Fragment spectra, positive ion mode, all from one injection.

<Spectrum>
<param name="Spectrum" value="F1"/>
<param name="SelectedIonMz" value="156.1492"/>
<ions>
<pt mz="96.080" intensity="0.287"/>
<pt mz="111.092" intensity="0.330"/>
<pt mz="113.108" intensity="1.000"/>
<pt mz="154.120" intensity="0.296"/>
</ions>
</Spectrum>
C8H18N3+; most likely C8H17N3 as [M+H]+. No structure assigned. (p = 0.85). tR 8.9 min. Energy setting: 50.
Fragment ions: m/z 96.080 C6H10N+; m/z 111.092 C6H11N2+; m/z 113.108 C6H13N2+

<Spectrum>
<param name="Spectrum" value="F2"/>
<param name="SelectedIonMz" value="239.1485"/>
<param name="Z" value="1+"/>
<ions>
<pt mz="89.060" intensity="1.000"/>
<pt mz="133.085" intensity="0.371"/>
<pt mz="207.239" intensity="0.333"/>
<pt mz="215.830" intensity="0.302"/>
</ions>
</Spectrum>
[M+H]+ of C10H22O6; best candidate, uncertain: pentaethylene glycol, OCCOCCOCCOCCOCCO. (p = 0.59). tR 8.9 min. Energy setting: 50.
Fragment ions: m/z 89.060 C4H9O2+; m/z 133.085 C6H13O3+
Candidates for C10H22O6 [M+H]+, with the chance of each: pentaethylene glycol, OCCOCCOCCOCCOCCO, p=59%; not listed, p=41%

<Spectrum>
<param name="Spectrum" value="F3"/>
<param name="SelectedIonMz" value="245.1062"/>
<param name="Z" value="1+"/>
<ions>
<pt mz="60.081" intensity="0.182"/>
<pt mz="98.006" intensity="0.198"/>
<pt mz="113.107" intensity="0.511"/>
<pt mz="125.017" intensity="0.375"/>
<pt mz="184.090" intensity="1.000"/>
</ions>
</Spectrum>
The ion is C9H17N4O2S+. This scan alone may not settle the call. (p = 0.93). tR 8.9 min. Energy setting: 50.
Fragment ions: m/z 60.081 C3H10N+; m/z 98.006 C4H4NS+; m/z 113.107 C6H13N2+; m/z 125.017 C5H5N2S+; m/z 184.090 C8H14N3S+

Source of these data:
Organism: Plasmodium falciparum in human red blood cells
Acquired on: Thermo Orbitrap Exploris 240
Time: 12 h
Strain: PfD7-GFP
Dose: 41 µM
Health: infected
Material: red blood cells
This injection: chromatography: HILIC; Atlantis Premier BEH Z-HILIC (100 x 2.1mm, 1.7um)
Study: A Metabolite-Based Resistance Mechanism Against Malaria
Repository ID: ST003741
